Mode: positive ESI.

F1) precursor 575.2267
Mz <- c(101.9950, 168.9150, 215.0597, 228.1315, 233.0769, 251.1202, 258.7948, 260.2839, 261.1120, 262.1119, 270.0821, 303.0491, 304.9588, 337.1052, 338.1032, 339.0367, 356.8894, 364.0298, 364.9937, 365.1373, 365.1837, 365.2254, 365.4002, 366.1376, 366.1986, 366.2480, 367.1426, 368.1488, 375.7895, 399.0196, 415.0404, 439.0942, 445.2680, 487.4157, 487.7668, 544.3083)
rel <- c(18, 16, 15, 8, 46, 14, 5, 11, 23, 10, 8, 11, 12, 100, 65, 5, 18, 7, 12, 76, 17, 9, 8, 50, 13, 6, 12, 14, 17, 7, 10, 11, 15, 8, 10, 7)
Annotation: Ion formula probably C31H36NaO9+. A better scan would help confirm this. Eluted at 53 s.

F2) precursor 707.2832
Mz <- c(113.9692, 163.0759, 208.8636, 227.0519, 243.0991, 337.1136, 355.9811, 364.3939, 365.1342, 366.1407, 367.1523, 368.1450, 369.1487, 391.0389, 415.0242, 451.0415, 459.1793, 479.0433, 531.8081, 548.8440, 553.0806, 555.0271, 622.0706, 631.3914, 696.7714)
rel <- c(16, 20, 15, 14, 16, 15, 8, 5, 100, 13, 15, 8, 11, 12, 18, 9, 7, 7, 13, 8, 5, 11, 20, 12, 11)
ann <- c(NA, "C10H11O2+", NA, "C8H12NaO6+", "C13H16NaO3+", "C13H21O10+", NA, NA, NA, "C29H18+•", NA, NA, "C25H21O3+", NA, NA, NA, NA, NA, NA, NA, NA, NA, NA, NA, NA)
Annotation: [2M+Na]+ of C20H22O5; a weak lead is Di(propylene glycol) dibenzoate, CC(COCC(C)OC(=O)c1ccccc1)OC(=O)c1ccccc1 or something close to it. This ion alone may not settle the call. Eluted at 58 s.

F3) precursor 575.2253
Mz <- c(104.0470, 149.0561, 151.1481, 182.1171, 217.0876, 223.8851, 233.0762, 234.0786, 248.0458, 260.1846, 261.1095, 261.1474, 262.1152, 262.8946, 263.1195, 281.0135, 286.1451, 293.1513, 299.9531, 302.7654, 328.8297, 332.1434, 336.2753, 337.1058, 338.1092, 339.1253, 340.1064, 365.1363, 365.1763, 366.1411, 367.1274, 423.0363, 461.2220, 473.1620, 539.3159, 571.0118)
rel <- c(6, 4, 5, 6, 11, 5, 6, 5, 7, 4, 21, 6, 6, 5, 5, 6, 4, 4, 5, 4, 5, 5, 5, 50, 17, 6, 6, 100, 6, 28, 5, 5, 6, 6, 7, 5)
ann <- c(NA, NA, "C11H19+", NA, NA, NA, NA, NA, NA, NA, "C13H18NaO4+", NA, NA, NA, NA, NA, NA, "C18H22NaO2+", NA, NA, NA, NA, NA, NA, NA, NA, NA, NA, NA, NA, NA, NA, NA, "C28H25O7+", NA, NA)
Annotation: Ion C31H36NaO9+, likely [M+Na]+ of C31H36O9; structure open. A better scan would help confirm this. Eluted at 54 s.

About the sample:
Sample origin: Homo sapiens
Instrument: maXis
Preparation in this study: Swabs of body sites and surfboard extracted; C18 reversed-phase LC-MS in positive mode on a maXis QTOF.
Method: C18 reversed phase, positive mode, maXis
Material: surfboard surface swab
Project: Surferbiome Ireland
Repository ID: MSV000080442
